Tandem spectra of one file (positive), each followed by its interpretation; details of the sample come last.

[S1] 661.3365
135.0809 100 C9H11O+
209.1175 85 C12H17O3+
134.0970 32
659.4005 17
325.1799 17 C21H25O3+
210.1209 10
173.0963 10 C12H13O+
136.0842 9
493.2584 9 C30H37O6+
246.1488 7
218.1543 6
84.0816 4
326.1835 4
494.2644 3
[M+H]+ of C39H48O9; best candidate, uncertain: CC(C)(c1ccc(OCC(O)CO)cc1)c1ccc(OCC(O)COc2ccc(C(C)(C)c3ccc(OCC(O)CO)cc3)cc2)cc1. Class: Benzene and substituted derivatives. tR 10.2 min.
Ranked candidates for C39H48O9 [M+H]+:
- 0.64 CC(C)(c1ccc(OCC(O)CO)cc1)c1ccc(OCC(O)COc2ccc(C(C)(C)c3ccc(OCC(O)CO)cc3)cc2)cc1
- 0.11 COC(O)COc1ccc(C(C)(C)c2ccc(OCC(O)COc3ccc(C(C)(C)c4ccc(OCC(O)OC)cc4)cc3)cc2)cc1
- 0.25 not listed

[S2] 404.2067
255.1380 100 C17H19O2+
283.1331 86 C18H19O3+
241.1221 39 C16H17O2+
213.1276 32 C15H17O+
90.0558 25 C3H8NO2+
237.1275 21 C17H17O+
284.1365 20
256.1413 20
151.0755 19 C9H11O2+
105.0706 17 C8H9+
209.1329 17 C16H17+
227.1431 14 C16H19O+
133.1017 13 C10H13+
265.1223 13
C22H30NO6+; most likely C22H29NO6 as [M+H]+. No structure assigned. tR 10.2 min.

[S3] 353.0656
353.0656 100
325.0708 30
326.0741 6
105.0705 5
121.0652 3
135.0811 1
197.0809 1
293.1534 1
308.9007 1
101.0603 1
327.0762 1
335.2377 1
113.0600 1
Neutral losses: CO to 325.0708. By mass alone: 105.0705 C8H9+. Candidate ion formulas, none certain: C19H13O7+ (score 0.78, explains 61%). If right, neutral C19H12O7, [M+H]+. tR 10.3 min.

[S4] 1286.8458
423.2603 100
310.1765 55 C15H24N3O4+
522.3278 48
607.4180 41
322.2126 30
282.1812 28
421.2796 26
635.4144 21
395.2638 20
378.2387 18
424.2640 17
477.3080 17
491.3230 16
617.4063 16
C64H112N13O14+; most likely C32H54N6O7 as [2M+NH4]+. No structure assigned. Another ion of the same compound would help confirm this. tR 10.3 min.

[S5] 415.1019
297.0395 100 C16H9O6+
298.0428 19
213.1275 10
299.0547 8 C16H11O6+
241.1222 8
325.0342 8 C17H9O7+ (C4H10O2 lost)
315.0500 6 C16H11O7+
185.1328 3
338.1758 3
366.1701 2
273.1490 2
336.1593 2
211.1119 2
101.0604 2
C21H19O9+; most likely C21H18O9 as [M+H]+. No structure assigned. tR 10.3 min.

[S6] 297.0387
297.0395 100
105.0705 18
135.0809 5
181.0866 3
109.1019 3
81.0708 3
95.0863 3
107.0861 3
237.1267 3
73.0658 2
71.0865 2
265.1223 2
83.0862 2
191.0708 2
By mass alone: 95.0863 C7H11+, 83.0862 C6H11+, 81.0708 C6H9+, 73.0658 C4H9O+, 71.0865 C5H11+. tR 10.3 min.

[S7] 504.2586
198.0765 100 C9H12NO4+
135.0808 78 C9H11O+
209.1169 77 C12H17O3+
196.0609 70 C9H10NO4+
185.1329 68 C14H17+
336.1595 62 C18H24O6+•
339.2684 62 C24H35O+
227.0840 55
115.0756 47 C6H11O2+
213.1277 43 C15H17O+
90.0922 36 C4H12NO+
100.1127 35 C6H14N+
319.0873 34
159.1166 33 C12H15+
C27H38NO8+; most likely C27H37NO8 as [M+H]+. No structure assigned. tR 10.3 min.

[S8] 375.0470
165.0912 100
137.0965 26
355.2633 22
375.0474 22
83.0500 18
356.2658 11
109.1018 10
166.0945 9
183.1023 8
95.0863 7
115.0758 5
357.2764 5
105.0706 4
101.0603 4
By mass alone: 109.1018 C8H13+, 95.0863 C7H11+, 83.0500 C5H7O+. Candidate ion formulas, none certain: C17H15N2O4S2+ (score 0.15, explains 77%). tR 10.3 min.

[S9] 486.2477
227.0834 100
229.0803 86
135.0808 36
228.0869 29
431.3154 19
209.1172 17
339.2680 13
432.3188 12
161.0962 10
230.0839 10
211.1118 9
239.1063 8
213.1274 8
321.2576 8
Composition C27H36NO7+; not identified further. Another ion of the same compound would help confirm this. tR 10.3 min.

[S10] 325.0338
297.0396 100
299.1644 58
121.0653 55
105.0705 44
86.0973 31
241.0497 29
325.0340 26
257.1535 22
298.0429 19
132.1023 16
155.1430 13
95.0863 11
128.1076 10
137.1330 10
Neutral losses: CO to 297.0396. By mass alone: 105.0705 C8H9+, 95.0863 C7H11+, 86.0973 C5H12N+. Commonly read as 86.0973 (leucine or isoleucine immonium), though other structures fit. tR 10.3 min.

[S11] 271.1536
137.0965 100 C9H13O+
109.1017 61 C8H13+
165.0911 57 C10H13O2+
155.0703 54 C8H11O3+
105.0705 41 C8H9+
241.1222 40
139.0758 33 C8H11O2+
101.0605 33 C5H9O2+
83.0500 28 C5H7O+
213.1277 27
71.0865 24 C5H11+
73.0658 19 C4H9O+
211.1120 16
129.0551 14 C6H9O3+
C14H23O5+; most likely C14H22O5 as [M+H]+. No structure assigned. tR 10.3 min.

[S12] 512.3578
441.3000 100 C28H41O4+ (H9NO3 lost)
337.2527 37
442.3032 33
459.3106 16 C28H43O5+ (2 H2O + NH3 lost)
319.2422 15
355.2634 14
338.2563 11
443.3070 5
460.3145 4
227.1437 4 C16H19O+
105.0705 4
213.1641 4
209.1333 4
227.0838 3
[M+NH4]+ of C28H46O7; a weak lead is CCOC(=O)COC(=O)CCC(C)C1CCC2C3C(O)CC4CC(O)CCC4(C)C3CC(O)C12C or something close to it. Class: Steroids and steroid derivatives. tR 10.3 min.
Ranked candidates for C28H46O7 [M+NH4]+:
- 0.32 CCOC(=O)COC(=O)CCC(C)C1CCC2C3C(O)CC4CC(O)CCC4(C)C3CC(O)C12C
- 0.04 CC(CCCOC(=O)CCC(=O)O)C1CCC2C3C(O)CC4CC(O)CCC4(C)C3CC(O)C12C
- 0.64 not listed

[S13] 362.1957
165.0912 100 C10H13O2+
181.0862 13 C10H13O3+
166.0945 13
139.0758 9 C8H11O2+
60.0455 7
105.0705 5 C8H9+
83.0500 4
301.1442 3
345.1696 3
135.0810 3
109.0290 3
102.0557 3
163.0756 2
264.2684 2
C20H28NO5+; most likely C20H24O5 as [M+NH4]+. No structure assigned. tR 10.3 min.

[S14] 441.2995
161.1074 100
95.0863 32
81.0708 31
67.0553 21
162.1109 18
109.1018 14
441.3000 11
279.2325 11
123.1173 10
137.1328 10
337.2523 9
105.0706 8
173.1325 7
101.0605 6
Composition C28H41O4+; not identified further. Another ion of the same compound would help confirm this. tR 10.3 min.

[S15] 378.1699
318.1493 100 C21H20NO2+ (C2H4O2 lost)
319.1568 24 C21H21NO2+•
346.1443 21 C22H20NO3+ (CH4O lost)
263.1071 17 C18H15O2+
290.1539 16 C20H20NO+ (C3H4O3 lost)
300.1384 14 C21H18NO+ (C2H6O3 lost)
378.1655 14
105.0705 13 C8H9+
179.1069 12 C11H15O2+
303.1249 11 C20H17NO2+•
376.2594 8
183.1173 7 C14H15+
265.1237 7 C18H17O2+
320.1672 6 C21H22NO2+ (C2H2O2 lost)
Best ion formula, uncertain: C23H24NO4+. tR 10.4 min.

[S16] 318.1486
101.0605 100 C5H9O2+
285.1699 63
115.0394 43
105.0706 32 C8H9+
135.0810 30 C9H11O+
197.0812 29
71.0866 27 C5H11+
318.1494 20 C21H20NO2+ precursor
155.0705 18
143.0343 17
60.0455 16 C2H6NO+
105.0377 13
73.0658 13 C4H9O+
295.0395 12
Best ion formula, uncertain: C21H20NO2+. Another ion of the same compound would help confirm this. tR 10.4 min.

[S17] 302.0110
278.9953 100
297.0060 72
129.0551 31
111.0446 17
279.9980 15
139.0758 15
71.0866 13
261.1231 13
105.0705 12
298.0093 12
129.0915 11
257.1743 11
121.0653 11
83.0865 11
By mass alone: 83.0865 C6H11+, 71.0866 C5H11+. tR 10.4 min.

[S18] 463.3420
463.3419 100 C28H47O5+ precursor
355.2632 44
337.2530 38
127.0758 34 C7H11O2+
118.1231 31
101.0605 28 C5H9O2+
117.0552 26 C5H9O3+
427.3213 26 C28H43O3+ (2 H2O lost)
121.0654 23 C8H9O+
319.2421 17
335.2370 15
445.3310 14 C28H45O4+ (H2O lost)
105.0705 13 C8H9+
338.2571 13
Composition C28H47O5+; not identified further. Class: Steroids and steroid derivatives. tR 10.4 min.

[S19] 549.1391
487.1019 100 C27H19O9+ (C2H6O2 lost)
369.0606 69 C19H13O8+
414.3003 47
488.1051 31
339.2683 25
531.1290 19 C29H23O10+ (H2O lost)
370.0637 14
321.2580 14
395.0757 13 C21H15O8+
109.0290 11 C6H5O2+
459.1053 9
415.1183 9 C25H19O6+
76.0404 9
513.1172 8 C29H21O9+ (2 H2O lost)
C29H25O11+; most likely C29H24O11 as [M+H]+. No structure assigned. tR 10.4 min.

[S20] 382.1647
105.0706 100 C8H9+
163.0757 41 C10H11O2+
382.1656 39 C22H24NO5+ precursor
135.0809 38 C9H11O+
213.1275 35 C15H17O+
239.1069 35 C16H15O2+
87.0448 33 C4H7O2+
115.0758 30 C6H11O2+
185.1328 25 C14H17+
191.0705 23 C11H11O3+
107.0860 19 C8H11+
281.1180 18 C18H17O3+
364.1523 18
265.1217 17 C18H17O2+
C22H24NO5+; most likely C22H23NO5 as [M+H]+. No structure assigned. tR 10.5 min.

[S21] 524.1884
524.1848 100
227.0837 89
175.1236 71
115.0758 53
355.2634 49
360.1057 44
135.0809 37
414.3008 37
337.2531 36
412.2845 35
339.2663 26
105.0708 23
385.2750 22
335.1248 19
By mass alone: 105.0708 C8H9+. tR 10.5 min.

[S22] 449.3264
339.2685 100 C24H35O+
135.0808 79 C9H11O+
321.2579 77 C24H33+
431.3156 61 C27H43O4+ (H2O lost)
227.0835 53
209.1174 33 C12H17O3+
340.2718 28
322.2613 22
432.3187 20
129.0551 18 C6H9O3+
135.1172 17 C10H15+
215.1799 16 C16H23+
229.1595 13 C16H21O+
229.0804 13
Best ion formula, uncertain: C27H45O5+. Class: Steroids and steroid derivatives. tR 10.5 min.

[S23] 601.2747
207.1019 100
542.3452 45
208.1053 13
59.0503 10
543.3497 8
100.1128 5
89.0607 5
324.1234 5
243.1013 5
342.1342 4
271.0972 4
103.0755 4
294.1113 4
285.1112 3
By mass alone: 100.1128 C6H14N+, 89.0607 C4H9O2+, 59.0503 C3H7O+. tR 10.5 min.

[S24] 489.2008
489.2017 100 C25H35ClNaO6+ precursor
453.2248 52 C25H34NaO6+ (HCl lost)
229.0804 13
230.0838 12
454.2279 12
364.1543 6
318.1487 5
135.0810 4 C9H11O+
319.1322 4 C15H24ClO5+
346.1443 4
281.1172 4
265.1221 4
185.1331 3 C14H17+
382.1649 3
C25H35ClNaO6+; most likely C25H35ClO6 as [M+Na]+. No structure assigned. Class: Benzene and substituted derivatives. A better scan would help confirm this. tR 10.5 min.
Ranked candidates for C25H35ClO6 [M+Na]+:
- 0.09 CC(C)(c1ccc(OCC(O)CO)cc1)c1ccc(OCC(O)COCCCCCl)cc1 (in silico)
- 0.09 CC(C)(c1ccc(OCC(O)CCl)cc1)c1ccc(OCC(O)COCCCCO)cc1
- 0.82 not listed

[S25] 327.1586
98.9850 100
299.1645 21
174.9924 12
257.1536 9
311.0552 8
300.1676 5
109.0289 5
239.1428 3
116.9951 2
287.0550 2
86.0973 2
Composition C20H23O4+; not identified further. A better scan would help confirm this. Much of the strong signal is not assigned to this ion. tR 10.5 min.

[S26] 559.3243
559.3275 100 C30H48NaO8+ precursor
413.2660 82 C24H38NaO4+
59.0502 26 C3H7O+
414.2668 24
169.0474 17 C6H10NaO4+
103.0761 14 C5H11O2+
101.0604 13 C5H9O2+
213.1276 12 C15H17O+
211.1128 11 C15H15O+
89.0607 8
88.0763 8
239.1069 8 C16H15O2+
86.0972 8
173.0964 8 C12H13O+
Best ion formula, uncertain: C30H48NaO8+. tR 10.5 min.

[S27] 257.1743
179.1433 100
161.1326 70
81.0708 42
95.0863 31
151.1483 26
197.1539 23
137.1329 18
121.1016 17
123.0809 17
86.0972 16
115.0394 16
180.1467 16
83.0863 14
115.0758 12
Neutral losses: C2H4O2 to 197.1539. By mass alone: 151.1483 C11H19+, 137.1329 C10H17+, 121.1016 C9H13+, 115.0394 C5H7O3+, 95.0863 C7H11+, 86.0972 C5H12N+, 83.0863 C6H11+, 81.0708 C6H9+. Commonly read as 86.0972 (leucine or isoleucine immonium), though other structures fit. tR 10.6 min.

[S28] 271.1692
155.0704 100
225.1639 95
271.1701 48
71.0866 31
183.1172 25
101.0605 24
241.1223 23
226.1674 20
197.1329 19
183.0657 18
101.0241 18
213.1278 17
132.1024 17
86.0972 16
Neutral losses: CH2O2 to 225.1639. By mass alone: 101.0605 C5H9O2+, 86.0972 C5H12N+, 71.0866 C5H11+. Commonly read as 86.0972 (leucine or isoleucine immonium), though other structures fit. tR 10.6 min.

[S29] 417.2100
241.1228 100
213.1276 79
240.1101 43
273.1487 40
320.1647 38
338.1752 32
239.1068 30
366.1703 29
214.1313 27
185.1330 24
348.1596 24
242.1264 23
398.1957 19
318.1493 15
Likely calcium adduct ion: CaC18H37N2O4S+. tR 10.6 min.

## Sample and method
Species: Fusarium fujikuroi
Mass spectrometer: Q Exactive
This injection: material: culture extract; medium: low-nitrogen ICI medium (6 mM NH4NO3); treatment: unconditioned medium control
Dataset: Fusarium
